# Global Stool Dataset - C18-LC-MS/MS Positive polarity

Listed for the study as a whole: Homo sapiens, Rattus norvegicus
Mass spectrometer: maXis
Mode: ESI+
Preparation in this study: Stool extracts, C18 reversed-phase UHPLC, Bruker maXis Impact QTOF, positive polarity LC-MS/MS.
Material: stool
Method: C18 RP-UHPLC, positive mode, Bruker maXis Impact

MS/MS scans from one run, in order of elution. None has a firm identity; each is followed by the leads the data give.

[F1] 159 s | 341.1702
162.092 20.59 (C10H12NO+ (loss of C6H13NO5))
205.096 43.33 (C11H13N2O2+ (loss of C5H12O4))
259.145 22.75 (C15H19N2O2+ (loss of CH6O4))
277.153 46.22 (C15H21N2O3+ (loss of CH2O2 + H2O))
295.163 49.37 (C15H23N2O4+ (loss of CH2O2))
296.165 17.98
323.158 22.39 (C16H23N2O5+ (loss of H2O))
339.159 22.12
339.189 24.46
341.170 100.00 (C16H25N2O6+ precursor)
Best ion formula, uncertain: C16H25N2O6+.
Candidates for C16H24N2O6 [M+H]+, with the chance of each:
CC(C)C1C(=O)N2CCCC2C2(O)OC(C(=O)O)(C(C)C)C(=O)N12 (0.14)
CCOC(=O)C1(C)OC2(O)C3CCCN3C(=O)C(C(C)C)N2C1=O (0.09)
other (0.77)

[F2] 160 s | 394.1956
100.076 23.45 (C5H10NO+)
110.070 22.53 (C5H8N3+)
120.081 100.00 (C8H10N+)
130.085 25.83 (C6H12NO2+)
136.075 34.25 (C8H10NO+)
187.142 40.97 (C9H19N2O2+)
206.087 29.79
233.164 30.57 (C14H21N2O+ (loss of C5H7NO5))
265.111 20.81
394.201 21.74 (C19H28N3O6+ precursor)
Likely formula C19H27N3O6 ([M+H]+, ion C19H28N3O6+). This scan alone may not settle the call.
Candidates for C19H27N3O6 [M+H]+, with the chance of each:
Leu-Phe-Asp, CC(C)CC(N)C(=O)NC(Cc1ccccc1)C(=O)NC(CC(=O)O)C(=O)O (0.06)
Phe-Leu-Asp, CC(C)CC(NC(=O)C(N)Cc1ccccc1)C(=O)NC(CC(=O)O)C(=O)O (0.04)
Phe-Glu-Val, CC(C)C(NC(=O)C(CCC(=O)O)NC(=O)C(N)Cc1ccccc1)C(=O)O (0.03)
Phe-Ile-Asp, CCC(C)C(NC(=O)C(N)Cc1ccccc1)C(=O)NC(CC(=O)O)C(=O)O (0.03)
other (0.84)

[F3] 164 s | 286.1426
110.069 12.40
130.063 15.83
135.055 29.15
154.031 16.14
170.094 22.75
186.092 100.00 (C12H12NO+ (loss of C5H8O2))
224.092 16.28
255.106 13.24
266.089 13.62
286.144 34.11 (C17H20NO3+ precursor)
Best ion formula, uncertain: C17H20NO3+.

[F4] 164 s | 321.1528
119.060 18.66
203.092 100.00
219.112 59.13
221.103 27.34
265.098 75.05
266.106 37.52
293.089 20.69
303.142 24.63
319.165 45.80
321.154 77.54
Precursor loses H2O to 303.142. No formula scored well. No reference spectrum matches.

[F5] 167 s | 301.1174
132.101 25.07
159.091 33.76 (C10H11N2+ (loss of C6H6O4))
172.076 33.47 (C11H10NO+ (loss of C5H7NO3))
182.060 39.16 (C12H8NO+ (loss of C4H9NO3))
199.086 30.15 (C12H11N2O+ (loss of C4H6O3))
200.070 100.00 (C12H10NO2+ (loss of C4H7NO2))
217.097 61.67 (C12H13N2O2+ (loss of C4H4O2))
241.096 35.84 (C14H13N2O2+ (loss of C2H4O2))
259.109 56.79 (C14H15N2O3+ (loss of C2H2O))
283.106 40.23 (C16H15N2O3+ (loss of H2O))
Likely formula C16H16N2O4 ([M+H]+, ion C16H17N2O4+).
Candidates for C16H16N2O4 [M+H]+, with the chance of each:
CC(=O)Nc1ccc(O)c(-c2cc(NC(C)=O)ccc2O)c1 (0.31)
CC(=O)Nc1ccc(-c2ccc(NC(C)=O)c(O)c2)cc1O (0.14)
CC(=O)Nc1ccc(-c2ccc(NC(C)=O)c(O)c2)c(O)c1 (in silico) (0.03)
other (0.52)

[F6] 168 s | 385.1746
173.127 17.77 (C8H17N2O2+)
179.093 14.28
225.103 14.11 (C14H13N2O+ (loss of C7H12O4))
285.120 22.29
307.141 39.14
323.139 31.32 (C19H19N2O3+ (loss of C2H6O2))
324.146 87.35
325.151 14.34
383.207 21.20
385.176 100.00 (C21H25N2O5+ precursor)
Best ion formula, uncertain: C21H25N2O5+. This scan alone may not settle the call.

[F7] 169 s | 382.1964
120.082 16.89 (C8H10N+)
130.086 13.39 (C6H12NO2+)
136.077 28.56 (C8H10NO+)
173.127 100.00 (C8H17N2O2+)
174.132 14.33
182.082 18.91 (C9H12NO3+)
307.143 15.33
324.144 23.82 (C16H22NO6+ (loss of C2H6N2))
380.181 13.39
382.197 17.74 (C18H28N3O6+ precursor)
Best ion formula, uncertain: C18H28N3O6+.
Candidates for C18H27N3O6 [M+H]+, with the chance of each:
Thr-Val-Tyr, CC(C)C(NC(=O)C(N)C(C)O)C(=O)NC(Cc1ccc(O)cc1)C(=O)O (0.14)
Val-Thr-Tyr, CC(C)C(N)C(=O)NC(C(=O)NC(Cc1ccc(O)cc1)C(=O)O)C(C)O (0.10)
Ser-Leu-Tyr, CC(C)CC(NC(=O)C(N)CO)C(=O)NC(Cc1ccc(O)cc1)C(=O)O (0.09)
Ser-Ile-Tyr, CCC(C)C(NC(=O)C(N)CO)C(=O)NC(Cc1ccc(O)cc1)C(=O)O (0.07)
other (0.60)

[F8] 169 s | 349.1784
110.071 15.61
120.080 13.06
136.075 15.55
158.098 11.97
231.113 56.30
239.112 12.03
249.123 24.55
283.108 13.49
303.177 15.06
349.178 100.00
Ranked ion formulas (unconfirmed): C15H29N2O5S+ 0.23. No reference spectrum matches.

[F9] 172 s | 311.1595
112.039 14.98 (C5H6NO2+ (loss of C10H17NO3))
149.070 8.93 (C8H9N2O+ (loss of C7H14O4))
193.096 35.94 (C10H13N2O2+ (loss of C5H10O3))
209.128 6.45 (C11H17N2O2+ (loss of C4H6O3))
211.106 43.70 (C10H15N2O3+ (loss of C5H8O2))
211.141 7.23
240.112 5.63
293.149 11.58 (C15H21N2O4+ (loss of H2O))
309.178 9.65
311.160 100.00 (C15H23N2O5+ precursor)
Best ion formula, uncertain: C15H23N2O5+.

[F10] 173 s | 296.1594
134.059 14.40 (C8H8NO+ (loss of C6H14N2O3))
136.076 32.98 (C8H10NO+ (loss of C6H12N2O3))
147.086 12.15
150.091 14.22 (C9H12NO+ (loss of C5H10N2O3))
162.103 88.33 (C9H12N3+ (loss of C5H10O4))
163.105 20.84
178.085 19.08 (C10H12NO2+ (loss of C4H10N2O2))
180.102 18.84
194.117 13.12 (C11H16NO2+ (loss of C3H6N2O2))
296.159 100.00 (C14H22N3O4+ precursor)
Best ion formula, uncertain: C14H22N3O4+. This scan alone may not settle the call.
Candidates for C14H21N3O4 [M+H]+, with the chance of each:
Cc1cc2nc(N)n(CC(O)C(O)C(O)CO)c2cc1C (in silico) (0.16)
other (0.84)

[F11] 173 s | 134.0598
104.049 26.83 (C7H6N+ (loss of CH2O))
105.034 62.11 (C7H5O+ (loss of CH3N))
105.054 12.01
106.038 11.50
106.065 64.65 (C7H8N+ (loss of CO))
107.050 7.16 (C7H7O+ (loss of HCN))
107.069 7.52
116.048 34.50 (C8H6N+ (loss of H2O))
117.055 14.25
134.060 100.00 (C8H8NO+ precursor)
Likely formula C8H7NO ([M+H]+, ion C8H8NO+). Class: Indoles and derivatives. This scan alone may not settle the call.
Candidates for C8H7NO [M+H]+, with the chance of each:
2-Oxindole, O=C1Cc2ccccc2N1 (0.16)
3-hydroxyindole, Oc1c[nH]c2ccccc12 (0.04)
other (0.80)

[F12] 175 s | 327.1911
101.059 20.48 (C5H9O2+)
136.075 17.92 (C8H10NO+ (loss of C8H17NO4))
164.107 44.92 (C10H14NO+ (loss of C6H13NO4))
183.060 17.92
192.101 39.21 (C11H14NO2+ (loss of C5H13NO3))
195.125 15.23
210.112 100.00 (C11H16NO3+ (loss of C5H11NO2))
211.117 21.86
309.180 48.66 (C16H25N2O4+ (loss of H2O))
327.191 85.16 (C16H27N2O5+ precursor)
Best ion formula, uncertain: C16H27N2O5+.

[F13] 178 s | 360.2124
102.055 20.04 (C4H8NO2+)
132.101 30.05 (C6H14NO2+)
143.116 21.24
165.065 25.49 (C8H9N2O2+ (loss of C8H21NO4))
182.091 26.61 (C8H12N3O2+ (loss of C8H18O4))
197.128 44.65 (C10H17N2O2+ (loss of C6H13NO4))
200.103 100.00 (C8H14N3O3+ (loss of C8H16O3))
201.122 47.05 (C9H17N2O3+ (loss of C7H13NO3))
243.133 26.42 (C11H19N2O4+ (loss of C5H11NO2))
299.170 27.54
Best ion formula, uncertain: C16H30N3O6+. This scan alone may not settle the call.

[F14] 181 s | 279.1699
103.054 23.14 (C8H7+ (loss of C7H16N2O3))
120.081 100.00 (C8H10N+ (loss of C7H13NO3))
121.084 11.44
149.022 4.93 (C8H5O3+ (loss of C7H18N2))
[M+H]+ of C15H22N2O3; a weak lead is 2-[[(2S)-2-amino-3-phenylpropanoyl]amino]hexanoic acid, CCCCC(NC(=O)C(N)Cc1ccccc1)C(=O)O or something close to it. Class: Carboxylic acids and derivatives.

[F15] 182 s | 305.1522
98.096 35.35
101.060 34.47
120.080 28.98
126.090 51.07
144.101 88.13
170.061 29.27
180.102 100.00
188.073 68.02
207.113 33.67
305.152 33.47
Ranked ion formulas (unconfirmed): C13H25N2O4S+ 0.63. Top candidate: [M+H]+ of C13H24N2O4S. Assuming C13H25N2O4S+: main product ions: 207.113 C11H15N2O2+, 188.073 C8H14NO2S+, 144.101 C7H14NO2+, 126.090 C7H12NO+, 120.080 C8H10N+, 101.060 C5H9O2+, 98.096 C6H12N+. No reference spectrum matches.

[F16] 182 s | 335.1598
110.071 10.05
120.080 38.75 (C8H10N+)
129.102 7.30 (C6H13N2O+)
135.055 16.24 (C7H7N2O+)
191.117 5.58 (C11H15N2O+ (loss of C6H8O4))
234.122 16.14
235.107 95.70 (C12H15N2O3+ (loss of C5H8O2))
236.111 13.34
288.135 6.19
335.160 100.00
Best ion formula, uncertain: C17H23N2O5+. This scan alone may not settle the call.

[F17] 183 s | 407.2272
120.080 100.00 (C8H10N+)
121.084 15.32
129.103 11.19 (C6H13N2O+)
136.076 41.92 (C8H10NO+)
147.075 14.54 (C5H11N2O3+)
233.090 14.42
233.163 54.79 (C14H21N2O+ (loss of C6H10N2O4))
235.106 10.93
250.115 20.74
305.112 13.72 (C15H17N2O5+ (loss of C5H14N2))
Likely formula C20H30N4O5 ([M+H]+, ion C20H31N4O5+). Class: Polypeptides. This scan alone may not settle the call.
Candidates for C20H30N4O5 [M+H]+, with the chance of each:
Phe-Leu-Gln, CC(C)CC(NC(=O)C(N)Cc1ccccc1)C(=O)NC(CCC(N)=O)C(=O)O (0.17)
Phe-Ile-Gln, CCC(C)C(NC(=O)C(N)Cc1ccccc1)C(=O)NC(CCC(N)=O)C(=O)O (0.05)
other (0.78)

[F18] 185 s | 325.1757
112.075 10.55 (C6H10NO+)
126.055 8.47 (C6H8NO2+ (loss of C10H17NO3))
130.087 12.17 (C6H12NO2+ (loss of C10H13NO3))
207.112 23.66 (C11H15N2O2+ (loss of C5H10O3))
225.123 29.08 (C11H17N2O3+ (loss of C5H8O2))
251.117 10.62
252.125 18.40
279.113 12.57
307.163 11.76 (C16H23N2O4+ (loss of H2O))
325.175 100.00 (C16H25N2O5+ precursor)
Likely formula C16H24N2O5 ([M+H]+, ion C16H25N2O5+). This scan alone may not settle the call.
Candidates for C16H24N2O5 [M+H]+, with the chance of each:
Z-DAP(BOC)-OL, CC(C)(C)OC(=O)NCC(CO)NC(=O)OCc1ccccc1 (0.05)
CC(C)(C)OC(=O)NC(CO)CNC(=O)OCc1ccccc1 (0.03)
CC(C)(C)OC(=O)N1C(=O)CCC2(CNCC3(CC3)OC2)C1=O (0.03)
other (0.89)

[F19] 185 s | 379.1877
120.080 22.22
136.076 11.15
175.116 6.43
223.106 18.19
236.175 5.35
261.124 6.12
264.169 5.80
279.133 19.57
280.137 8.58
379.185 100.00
No formula scored well. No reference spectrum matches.

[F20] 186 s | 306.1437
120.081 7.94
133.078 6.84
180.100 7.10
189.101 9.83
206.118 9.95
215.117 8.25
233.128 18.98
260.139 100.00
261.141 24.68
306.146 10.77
Precursor loses CH2O2 to 260.139. Ranked ion formulas (unconfirmed): C15H20N3O4+ 0.86. Top candidate: [M+H]+ of C15H19N3O4. Assuming C15H20N3O4+: fragments: 260.139 C14H18N3O2+, 233.128 C13H17N2O2+, 215.117 C13H15N2O+, 206.118 C12H16NO2+, 189.101 C11H13N2O+, 120.081 C8H10N+. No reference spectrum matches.

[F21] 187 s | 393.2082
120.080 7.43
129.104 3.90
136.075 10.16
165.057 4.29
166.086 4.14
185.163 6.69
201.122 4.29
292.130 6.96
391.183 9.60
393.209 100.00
Low-mass fragments fit 129.104 C6H13N2O+. No formula scored well. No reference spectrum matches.

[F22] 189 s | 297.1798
110.071 5.14
136.085 8.04
162.091 5.74 (C10H12NO+ (loss of C5H13NO3))
179.118 4.54 (C10H15N2O+ (loss of C5H10O3))
180.102 6.65
181.106 5.76
197.128 10.94 (C10H17N2O2+ (loss of C5H8O2))
198.113 4.62 (C10H16NO3+ (loss of C5H9NO))
279.171 11.09 (C15H23N2O3+ (loss of H2O))
297.181 100.00 (C15H25N2O4+ precursor)
Likely formula C15H24N2O4 ([M+H]+, ion C15H25N2O4+). This scan alone may not settle the call.

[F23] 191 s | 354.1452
130.064 69.09 (C9H8N+)
134.060 27.47 (C8H8NO+)
150.054 100.00 (C8H8NO2+)
152.070 85.99 (C8H10NO2+)
163.087 57.47 (C9H11N2O+ (loss of C10H9NO3))
225.088 35.35 (C10H13N2O4+ (loss of C9H7N))
249.100 46.80 (C16H13N2O+ (loss of C3H7NO3))
275.118 24.74 (C18H15N2O+ (loss of CH5NO3))
281.126 31.23 (C17H17N2O2+ (loss of C2H3NO2))
293.130 28.03 (C18H17N2O2+ (loss of CH3NO2))
Likely formula C19H19N3O4 ([M+H]+, ion C19H20N3O4+).
Candidates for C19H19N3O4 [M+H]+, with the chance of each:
Cc1ncc(CO)c(C2NC(C(=O)O)Cc3c2[nH]c2ccccc32)c1O (0.46)
Cc1ncc(CO)c(C=NC(Cc2c[nH]c3ccccc23)C(=O)O)c1O (0.09)
O=C(O)C1=CC(=CC=NC(Cc2c[nH]c3ccccc23)C(=O)O)CCN1 (0.03)
other (0.42)

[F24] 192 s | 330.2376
110.072 24.96 (C5H8N3+)
129.100 33.59
171.149 100.00 (C9H19N2O+ (loss of C7H13NO3))
173.128 81.88 (C8H17N2O2+ (loss of C8H15NO2))
185.166 23.71 (C10H21N2O+ (loss of C6H11NO3))
199.143 21.80 (C10H19N2O2+ (loss of C6H13NO2))
223.081 27.51
228.097 20.15
233.129 33.96
328.148 20.65
Likely formula C16H31N3O4 ([M+H]+, ion C16H32N3O4+). This scan alone may not settle the call.
Candidates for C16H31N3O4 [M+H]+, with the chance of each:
Val-Val-Ile, CCC(C)C(NC(=O)C(NC(=O)C(N)C(C)C)C(C)C)C(=O)O (0.32)
other (0.68)

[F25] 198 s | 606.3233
120.081 100.00 (C8H10N+)
129.067 49.56 (C5H9N2O2+)
171.112 60.30 (C8H15N2O2+)
186.088 53.81 (C7H12N3O3+)
229.128 97.07
233.167 65.48
257.124 76.03
305.160 50.44
318.178 69.73
319.184 51.37
Likely formula C28H43N7O8 ([M+H]+, ion C28H44N7O8+). Class: Polypeptides. This scan alone may not settle the call.

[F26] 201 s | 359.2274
132.101 18.85 (C6H14NO2+)
138.090 25.39 (C8H12NO+)
141.102 34.25 (C7H13N2O+)
155.117 63.28 (C8H15N2O+)
156.079 17.27 (C11H10N+)
180.101 12.60
183.112 42.53 (C9H15N2O2+ (loss of C7H16N2O3))
200.139 100.00 (C9H18N3O2+ (loss of C7H13NO3))
214.107 20.30 (C10H16NO4+ (loss of C6H15N3O))
232.114 14.88
[M+H]+ of C16H30N4O5; a weak lead is Asn-Ile-Leu, CCC(C)C(NC(=O)C(N)CC(N)=O)C(=O)NC(CC(C)C)C(=O)O or something close to it. This scan alone may not settle the call.

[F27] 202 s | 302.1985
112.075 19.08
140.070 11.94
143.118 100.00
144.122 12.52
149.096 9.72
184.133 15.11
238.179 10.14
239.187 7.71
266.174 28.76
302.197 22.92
Ranked ion formulas (unconfirmed): C14H29N3O2P+ 0.31. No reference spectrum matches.

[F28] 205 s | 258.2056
115.055 12.26 (C9H7+ (loss of C5H21NO3))
154.120 10.42
159.057 8.38
185.099 9.13
194.195 8.58
211.154 11.58
222.184 46.12 (C14H24NO+ (loss of 2 H2O))
240.195 100.00 (C14H26NO2+ (loss of H2O))
241.199 11.24
258.205 18.32 (C14H28NO3+ precursor)
Likely formula C14H27NO3 ([M+H]+, ion C14H28NO3+).

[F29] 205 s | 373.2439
101.071 13.77 (C4H9N2O+)
129.065 25.20 (C5H9N2O2+)
141.065 24.33 (C6H9N2O2+)
152.105 18.47
169.133 17.64 (C9H17N2O+)
196.143 100.00 (C10H18N3O+ (loss of C7H15NO4))
197.127 87.84 (C10H17N2O2+ (loss of C7H16N2O3))
214.153 28.42 (C10H20N3O2+ (loss of C7H13NO3))
215.141 21.58 (C15H19O+ (loss of C2H14N4O4))
224.138 23.21 (C11H18N3O2+ (loss of C6H15NO3))
[M+H]+ of C17H32N4O5; a weak lead is Gln-Ile-Leu, CCC(C)C(NC(=O)C(N)CCC(N)=O)C(=O)NC(CC(C)C)C(=O)O or something close to it.

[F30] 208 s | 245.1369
107.086 13.20 (C8H11+ (loss of C4H10O5))
119.086 28.54 (C9H11+ (loss of C3H10O5))
121.101 100.00 (C9H13+ (loss of C3H8O5))
122.104 17.00
131.085 44.53 (C10H11+ (loss of C2H10O5))
135.117 33.06 (C10H15+ (loss of C2H6O5))
145.101 36.30 (C11H13+ (loss of CH8O5))
149.096 41.31 (C10H13O+ (loss of C2H8O4))
163.111 85.89 (C11H15O+ (loss of CH6O4))
191.106 30.30 (C12H15O2+ (loss of 3 H2O))
Likely formula C12H20O5 ([M+H]+, ion C12H21O5+).

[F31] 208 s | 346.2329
130.088 8.53
136.075 10.00 (C8H10NO+)
142.123 15.65 (C8H16NO+)
149.071 19.96 (C8H9N2O+ (loss of C8H23NO4))
166.094 12.35
180.100 17.11
185.070 12.81 (C11H9N2O+ (loss of C5H23NO4))
187.143 72.02 (C9H19N2O2+ (loss of C7H13NO3))
188.146 9.47
249.122 100.00
Likely formula C16H31N3O5 ([M+H]+, ion C16H32N3O5+). This scan alone may not settle the call.
Candidates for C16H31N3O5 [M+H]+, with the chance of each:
Thr-Ile-Leu, CCC(C)C(NC(=O)C(N)C(C)O)C(=O)NC(CC(C)C)C(=O)O (0.08)
Thr-Ile-Ile, CCC(C)C(NC(=O)C(NC(=O)C(N)C(C)O)C(C)CC)C(=O)O (0.06)
Thr-Leu-Ile, CCC(C)C(NC(=O)C(CC(C)C)NC(=O)C(N)C(C)O)C(=O)O (0.04)
Thr-Leu-Leu, CC(C)CC(NC(=O)C(CC(C)C)NC(=O)C(N)C(C)O)C(=O)O (0.04)
other (0.78)

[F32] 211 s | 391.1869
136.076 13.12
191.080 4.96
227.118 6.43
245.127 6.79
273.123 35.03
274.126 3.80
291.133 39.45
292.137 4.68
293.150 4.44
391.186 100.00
Precursor loses C6H10O4 to 245.127. Ranked ion formulas (unconfirmed): C20H27N2O6+ 0.74. Top candidate: [M+H]+ of C20H26N2O6. Assuming C20H27N2O6+: assigned ions: 293.150 C15H21N2O4+, 291.133 C15H19N2O4+, 273.123 C15H17N2O3+, 245.127 C14H17N2O2+, 227.118 C14H15N2O+, 191.080 C10H11N2O2+, 136.076 C8H10NO+. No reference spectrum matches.

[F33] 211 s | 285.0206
92.050 16.26 (C6H6N+ (loss of C4H4ClN3O2S))
107.072 12.29
108.044 99.07 (C6H6NO+ (loss of C4H4ClN3OS))
108.079 4.56
109.048 8.08
130.016 17.05 (C4H5ClN3+ (loss of C6H5NO2S))
136.076 30.13 (C8H10NO+ (loss of C2ClN3OS))
156.011 100.00 (C6H6NO2S+ (loss of C4H4ClN3))
157.015 7.27
205.071 25.54 (C9H9N4O2+ (loss of CHClS))
Tentatively Sulfachloropyridazine, Nc1ccc(S(=O)(=O)Nc2ccc(Cl)nn2)cc1 (C10H9ClN4O2S, [M+H]+). Class: Benzene and substituted derivatives.
Candidates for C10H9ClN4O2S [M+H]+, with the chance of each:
Sulfachloropyridazine, Nc1ccc(S(=O)(=O)Nc2ccc(Cl)nn2)cc1 (0.65)
Sulfaclozine, Nc1ccc(S(=O)(=O)Nc2cncc(Cl)n2)cc1 (0.26)
other (0.09)

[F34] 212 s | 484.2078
179.107 4.79 (C11H15O2+)
225.111 4.10 (C12H17O4+)
235.122 10.25 (C16H15N2+)
236.128 6.29 (C13H18NO3+)
263.118 4.40 (C17H15N2O+)
308.176 100.00 (C19H22N3O+ (loss of C6H8O6))
309.178 22.55
484.208 5.10 (C25H30N3O7+ precursor)
Likely formula C25H29N3O7 ([M+H]+, ion C25H30N3O7+). Class: Azoles.
Candidates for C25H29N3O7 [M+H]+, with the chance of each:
CCN(C(=O)Cc1c(-c2ccc(C)cc2)nc2ccc(C)cn12)C1OC(C(=O)O)C(O)C(O)C1O (in silico) (0.23)
other (0.77)
